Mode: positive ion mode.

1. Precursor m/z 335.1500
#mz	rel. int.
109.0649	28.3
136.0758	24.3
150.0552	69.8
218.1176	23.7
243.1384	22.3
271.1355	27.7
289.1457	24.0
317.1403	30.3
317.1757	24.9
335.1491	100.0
Ion formula probably C18H23O6+. This scan alone may not settle the call. Elutes at 341 s.

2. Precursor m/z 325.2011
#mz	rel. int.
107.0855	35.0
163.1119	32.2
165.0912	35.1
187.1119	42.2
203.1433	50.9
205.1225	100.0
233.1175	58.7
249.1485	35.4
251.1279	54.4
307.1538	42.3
C18H29O5+; most likely C18H28O5 as [M+H]+. No structure assigned. Estimated probability 0.84. Elutes at 341 s.
Peaks:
  251.1279: C14H19O4+
  249.1485: C15H21O3+
  205.1225: C13H17O2+
  203.1433: C14H19O+
  165.0912: C10H13O2+
  163.1119: C11H15O+
  107.0855: C8H11+

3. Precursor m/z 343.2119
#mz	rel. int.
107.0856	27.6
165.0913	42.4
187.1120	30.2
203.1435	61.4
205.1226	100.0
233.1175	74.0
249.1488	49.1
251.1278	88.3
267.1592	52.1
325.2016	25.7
Ion formula probably C18H31O6+. Estimated probability 0.81. Elutes at 341 s.
Peaks:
  325.2016: C18H29O5+
  267.1592: C15H23O4+
  249.1488: C15H21O3+
  187.1120: C13H15O+
  165.0913: C10H13O2+
  107.0856: C8H11+

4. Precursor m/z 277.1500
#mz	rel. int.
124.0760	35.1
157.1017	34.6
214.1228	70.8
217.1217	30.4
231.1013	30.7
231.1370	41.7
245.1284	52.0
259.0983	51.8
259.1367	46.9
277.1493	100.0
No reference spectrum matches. No formula scored well. Elutes at 342 s.

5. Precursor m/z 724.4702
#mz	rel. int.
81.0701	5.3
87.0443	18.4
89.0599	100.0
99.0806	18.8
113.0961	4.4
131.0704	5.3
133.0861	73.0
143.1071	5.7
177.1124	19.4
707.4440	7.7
Ion formula probably C32H70NO16+. Estimated probability 0.59. Elutes at 343 s.
Possible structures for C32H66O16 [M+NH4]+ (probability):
  OCCOCCOCCOCCOCCOCCOCCOCCCCOCCOCCOCCOCCOCCOCCOCCO (in silico), p=0.11
  CCOCCOCCOCCOCCOCCOCCOCCOCCOCCOCCOCCOCCOCCOCCOCCO, p=0.04
  none of these, p=0.85
Peaks:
  707.4440: C32H67O16+
  177.1124: C8H17O4+
  143.1071: C8H15O2+
  133.0861: C6H13O3+
  131.0704: C6H11O3+
  113.0961: C7H13O+
  99.0806: C6H11O+
  89.0599: C4H9O2+
  87.0443: C4H7O2+
  81.0701: C6H9+

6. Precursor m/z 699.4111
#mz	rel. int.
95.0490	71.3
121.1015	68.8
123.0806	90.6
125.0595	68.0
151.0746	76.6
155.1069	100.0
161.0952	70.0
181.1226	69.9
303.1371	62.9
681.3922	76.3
Ion formula probably C40H59O10+. Estimated probability 0.69. Elutes at 343 s.
Peaks:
  181.1226: C11H17O2+
  155.1069: C9H15O2+
  125.0595: C7H9O2+
  123.0806: C8H11O+
  121.1015: C9H13+
  95.0490: C6H7O+

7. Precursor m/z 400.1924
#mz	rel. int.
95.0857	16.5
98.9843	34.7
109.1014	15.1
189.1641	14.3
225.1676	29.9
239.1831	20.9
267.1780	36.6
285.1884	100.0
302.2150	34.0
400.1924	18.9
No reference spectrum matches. No formula scored well. Neutral losses: H3PO4 to 302.2150. By mass alone: 109.1014 C8H13+, 95.0857 C7H11+. Elutes at 344 s.

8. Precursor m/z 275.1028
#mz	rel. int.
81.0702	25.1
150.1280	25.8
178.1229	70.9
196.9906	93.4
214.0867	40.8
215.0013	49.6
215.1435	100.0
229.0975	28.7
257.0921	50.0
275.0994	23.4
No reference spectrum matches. No formula scored well. Neutral losses: H2O to 257.0921, CH2O2 to 229.0975. By mass alone: 81.0702 C6H9+. Elutes at 345 s.

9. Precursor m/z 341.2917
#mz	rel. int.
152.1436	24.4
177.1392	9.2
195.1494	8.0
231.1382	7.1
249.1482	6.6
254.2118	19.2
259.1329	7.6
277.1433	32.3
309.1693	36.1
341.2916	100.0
Ion formula probably C18H37N4O2+. This scan alone may not settle the call. Estimated probability 0.87. Elutes at 345 s.
Peaks:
  341.2916: precursor
  254.2118: C15H28NO2+
  195.1494: C11H19N2O+
  177.1392: C11H17N2+
  152.1436: C10H18N+

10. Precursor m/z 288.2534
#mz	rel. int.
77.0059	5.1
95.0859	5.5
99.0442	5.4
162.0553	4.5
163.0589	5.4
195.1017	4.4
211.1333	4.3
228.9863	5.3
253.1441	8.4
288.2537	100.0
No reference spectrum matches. No formula scored well. Elutes at 346 s.

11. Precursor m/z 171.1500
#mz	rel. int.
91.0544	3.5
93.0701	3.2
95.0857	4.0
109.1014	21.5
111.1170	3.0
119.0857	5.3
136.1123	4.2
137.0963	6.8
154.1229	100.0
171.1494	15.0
C9H19N2O+; most likely C9H18N2O as [M+H]+. No structure assigned. Estimated probability 0.73. Elutes at 346 s.
Possible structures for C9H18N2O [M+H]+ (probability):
  2-[1-(aminomethyl)cyclohexyl]acetamide, NCC1(CC(N)=O)CCCCC1, p=0.18
  7-(3-aminopropyl)azepan-2-one, NCCCC1CCCCC(=O)N1, p=0.03
  none of these, p=0.79
Peaks:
  171.1494: precursor
  154.1229: C9H16NO+
  136.1123: C9H14N+
  109.1014: C8H13+
  95.0857: C7H11+

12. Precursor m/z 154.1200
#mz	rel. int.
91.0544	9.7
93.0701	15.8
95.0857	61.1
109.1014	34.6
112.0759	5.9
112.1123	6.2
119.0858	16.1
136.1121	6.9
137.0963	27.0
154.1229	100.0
C9H16NO+; most likely C9H15NO as [M+H]+. No structure assigned. Estimated probability 0.82. Elutes at 348 s.
Peaks:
  154.1229: precursor
  137.0963: C9H13O+
  136.1121: C9H14N+
  119.0858: C9H11+
  112.1123: C7H14N+
  112.0759: C6H10NO+
  109.1014: C8H13+
  95.0857: C7H11+
  93.0701: C7H9+
  91.0544: C7H7+

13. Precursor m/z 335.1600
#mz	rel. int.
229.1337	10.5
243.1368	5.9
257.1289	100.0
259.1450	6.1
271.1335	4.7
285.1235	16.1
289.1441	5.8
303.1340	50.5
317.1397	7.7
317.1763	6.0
C17H23N2O5+; most likely C17H22N2O5 as [M+H]+. No structure assigned. Estimated probability 0.84. Elutes at 349 s.
Peaks:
  303.1340: C16H19N2O4+
  285.1235: C16H17N2O3+
  259.1450: C15H19N2O2+
  257.1289: C15H17N2O2+
  229.1337: C14H17N2O+

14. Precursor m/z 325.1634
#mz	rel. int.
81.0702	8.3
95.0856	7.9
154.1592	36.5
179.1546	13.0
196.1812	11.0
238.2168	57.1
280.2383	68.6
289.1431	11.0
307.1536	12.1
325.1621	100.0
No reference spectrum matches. No formula scored well. Neutral losses: H2O to 307.1536, 2 H2O to 289.1431. By mass alone: 154.1592 C10H20N+, 95.0856 C7H11+, 81.0702 C6H9+. Elutes at 350 s.

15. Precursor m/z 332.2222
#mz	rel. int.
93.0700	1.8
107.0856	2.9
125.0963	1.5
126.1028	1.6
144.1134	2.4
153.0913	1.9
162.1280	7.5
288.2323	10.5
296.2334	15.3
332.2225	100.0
Ion formula probably C20H30NO3+. Estimated probability 0.60. Elutes at 354 s.
Peaks:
  332.2225: precursor
  288.2323: C19H30NO+
  162.1280: C11H16N+
  153.0913: C9H13O2+
  125.0963: C8H13O+
  107.0856: C8H11+
  93.0700: C7H9+

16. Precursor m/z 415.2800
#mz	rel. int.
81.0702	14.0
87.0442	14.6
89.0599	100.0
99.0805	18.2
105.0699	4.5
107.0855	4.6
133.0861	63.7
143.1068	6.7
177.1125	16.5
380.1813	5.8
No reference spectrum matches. Formula candidates: C21H39N2O6+ (score 0.15, explains 83%). By mass alone: 143.1068 C8H15O2+, 133.0861 C6H13O3+, 99.0805 C6H11O+, 89.0599 C4H9O2+, 87.0442 C4H7O2+, 81.0702 C6H9+. Elutes at 355 s.

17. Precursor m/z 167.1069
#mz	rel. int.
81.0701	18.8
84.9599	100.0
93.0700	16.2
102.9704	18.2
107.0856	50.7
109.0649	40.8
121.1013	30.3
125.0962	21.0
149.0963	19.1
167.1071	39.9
C10H15O2+; most likely C10H14O2 as [M+H]+. No structure assigned. Estimated probability 0.83. Elutes at 355 s.
Peaks:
  167.1071: precursor
  149.0963: C10H13O+
  125.0962: C8H13O+
  121.1013: C9H13+
  109.0649: C7H9O+
  107.0856: C8H11+
  93.0700: C7H9+
  81.0701: C6H9+

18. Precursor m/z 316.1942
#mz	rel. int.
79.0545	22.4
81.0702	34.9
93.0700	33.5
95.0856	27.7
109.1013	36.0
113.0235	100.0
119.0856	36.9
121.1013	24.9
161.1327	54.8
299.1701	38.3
Ion formula probably C16H30NO3S+. Estimated probability 0.78. Elutes at 356 s.
Peaks:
  161.1327: C12H17+
  121.1013: C9H13+
  119.0856: C9H11+
  113.0235: C5H5O3+
  109.1013: C8H13+
  95.0856: C7H11+
  93.0700: C7H9+
  81.0702: C6H9+
  79.0545: C6H7+

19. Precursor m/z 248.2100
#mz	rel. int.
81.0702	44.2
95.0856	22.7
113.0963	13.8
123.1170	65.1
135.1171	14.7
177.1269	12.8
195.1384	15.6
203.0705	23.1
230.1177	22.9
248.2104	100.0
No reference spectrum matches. No formula scored well. By mass alone: 123.1170 C9H15+, 95.0856 C7H11+, 81.0702 C6H9+. Elutes at 357 s.

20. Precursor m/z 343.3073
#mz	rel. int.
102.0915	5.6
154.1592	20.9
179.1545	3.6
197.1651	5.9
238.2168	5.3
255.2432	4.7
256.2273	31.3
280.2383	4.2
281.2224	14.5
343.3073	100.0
Ion formula probably C18H39N4O2+. Another ion of the same compound would help confirm this. Estimated probability 0.69. Elutes at 358 s.
Peaks:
  343.3073: precursor
  280.2383: C16H30N3O+
  256.2273: C15H30NO2+
  255.2432: C15H31N2O+
  238.2168: C15H28NO+
  197.1651: C11H21N2O+
  179.1545: C11H19N2+
  154.1592: C10H20N+
  102.0915: C5H12NO+

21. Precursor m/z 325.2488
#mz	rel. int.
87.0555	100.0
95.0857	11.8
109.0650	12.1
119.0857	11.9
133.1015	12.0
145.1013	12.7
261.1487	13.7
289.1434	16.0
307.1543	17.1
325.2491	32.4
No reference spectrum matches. Formula candidates: C18H33N2O3+ (score 0.31, explains 71%). By mass alone: 145.1013 C11H13+, 133.1015 C10H13+, 119.0857 C9H11+, 109.0650 C7H9O+, 95.0857 C7H11+, 87.0555 C3H7N2O+. Elutes at 359 s.

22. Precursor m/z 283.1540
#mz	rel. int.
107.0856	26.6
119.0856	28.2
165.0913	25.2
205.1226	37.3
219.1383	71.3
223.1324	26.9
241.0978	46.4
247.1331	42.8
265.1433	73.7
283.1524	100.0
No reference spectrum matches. No formula scored well. Neutral losses: H2O to 265.1433, 2 H2O to 247.1331, C2H4O2 to 223.1324, CH2O2 + H2O to 219.1383. By mass alone: 165.0913 C10H13O2+, 119.0856 C9H11+, 107.0856 C8H11+. Elutes at 360 s.

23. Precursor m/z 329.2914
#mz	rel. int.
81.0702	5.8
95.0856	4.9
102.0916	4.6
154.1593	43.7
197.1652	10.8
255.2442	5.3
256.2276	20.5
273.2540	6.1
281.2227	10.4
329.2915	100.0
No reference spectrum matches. Formula candidates: C17H37N4O2+ (score 0.23, explains 78%). By mass alone: 154.1593 C10H20N+, 102.0916 C5H12NO+, 95.0856 C7H11+, 81.0702 C6H9+. Elutes at 362 s.

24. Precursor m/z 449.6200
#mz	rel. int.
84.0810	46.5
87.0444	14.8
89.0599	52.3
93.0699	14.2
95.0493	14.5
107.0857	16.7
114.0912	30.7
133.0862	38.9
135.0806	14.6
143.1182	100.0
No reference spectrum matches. No formula scored well. By mass alone: 143.1182 C7H15N2O+, 135.0806 C9H11O+, 133.0862 C6H13O3+, 114.0912 C6H12NO+, 107.0857 C8H11+, 95.0493 C6H7O+, 93.0699 C7H9+, 89.0599 C4H9O2+, 87.0444 C4H7O2+, 84.0810 C5H10N+. Elutes at 363 s.

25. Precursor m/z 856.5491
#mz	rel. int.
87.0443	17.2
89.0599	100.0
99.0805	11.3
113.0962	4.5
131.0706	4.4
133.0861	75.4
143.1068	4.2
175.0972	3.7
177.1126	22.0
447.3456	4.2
Ion formula probably C38H82NO19+. Class: Organooxygen compounds. Estimated probability 0.66. Elutes at 363 s.
Possible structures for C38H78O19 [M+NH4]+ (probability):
  CCC(CO)(COCCOCCOCCOCCOCCOCCOCCOCCO)COCCOCCOCCOCCOCCOCCOCCOCCO (in silico), p=0.08
  OCCOCCOCCOCCOCCOCCOCCOCCOCCCCOCCOCCOCCOCCOCCOCCOCCOCCOCCO, p=0.04
  none of these, p=0.88
Peaks:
  177.1126: C8H17O4+
  143.1068: C8H15O2+
  133.0861: C6H13O3+
  131.0706: C6H11O3+
  113.0962: C7H13O+
  99.0805: C6H11O+
  89.0599: C4H9O2+
  87.0443: C4H7O2+

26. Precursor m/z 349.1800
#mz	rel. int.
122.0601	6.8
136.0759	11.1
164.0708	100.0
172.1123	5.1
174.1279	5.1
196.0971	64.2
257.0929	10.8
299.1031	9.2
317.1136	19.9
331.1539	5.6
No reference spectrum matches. No formula scored well. By mass alone: 174.1279 C12H16N+, 172.1123 C12H14N+, 136.0759 C8H10NO+, 122.0601 C7H8NO+. Elutes at 364 s.

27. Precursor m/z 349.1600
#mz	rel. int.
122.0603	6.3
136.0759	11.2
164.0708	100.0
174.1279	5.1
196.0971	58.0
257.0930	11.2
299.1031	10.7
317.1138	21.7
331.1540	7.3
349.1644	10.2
Likely calcium adduct ion: CaC14H31NO4S+. Estimated probability 0.53. Elutes at 364 s.

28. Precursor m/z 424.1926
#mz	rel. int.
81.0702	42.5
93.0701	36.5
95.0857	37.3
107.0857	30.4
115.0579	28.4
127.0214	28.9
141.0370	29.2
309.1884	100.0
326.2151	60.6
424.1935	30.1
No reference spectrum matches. Formula candidates: C19H35ClNO5S+ (score 0.08, explains 96%). Neutral losses: H3PO4 to 326.2151. By mass alone: 107.0857 C8H11+, 95.0857 C7H11+, 93.0701 C7H9+, 81.0702 C6H9+. Elutes at 365 s.

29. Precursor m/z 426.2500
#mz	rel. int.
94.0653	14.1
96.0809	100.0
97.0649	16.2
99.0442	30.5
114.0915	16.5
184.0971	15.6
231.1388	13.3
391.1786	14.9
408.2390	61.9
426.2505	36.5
C22H36NO7+; most likely C22H35NO7 as [M+H]+. No structure assigned. Estimated probability 0.71. Elutes at 365 s.
Peaks:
  426.2505: precursor
  408.2390: C22H34NO6+
  231.1388: C15H19O2+
  184.0971: C9H14NO3+
  114.0915: C6H12NO+
  99.0442: C5H7O2+
  97.0649: C6H9O+
  96.0809: C6H10N+
  94.0653: C6H8N+

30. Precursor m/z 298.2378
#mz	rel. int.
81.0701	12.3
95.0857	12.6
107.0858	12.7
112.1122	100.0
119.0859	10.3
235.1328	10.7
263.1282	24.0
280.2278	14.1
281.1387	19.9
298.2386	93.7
Ion formula probably C17H32NO3+. Estimated probability 0.64. Elutes at 366 s.
Peaks:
  298.2386: precursor
  280.2278: C17H30NO2+
  119.0859: C9H11+
  112.1122: C7H14N+
  107.0858: C8H11+
  95.0857: C7H11+
  81.0701: C6H9+

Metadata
Source given for the study: environmental samples
Acquired on: Q Exactive
Preparation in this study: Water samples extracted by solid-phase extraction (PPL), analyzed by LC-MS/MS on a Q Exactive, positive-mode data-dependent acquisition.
Extract: solid-phase extraction (PPL)
Setting: coral reef, Moorea
Material: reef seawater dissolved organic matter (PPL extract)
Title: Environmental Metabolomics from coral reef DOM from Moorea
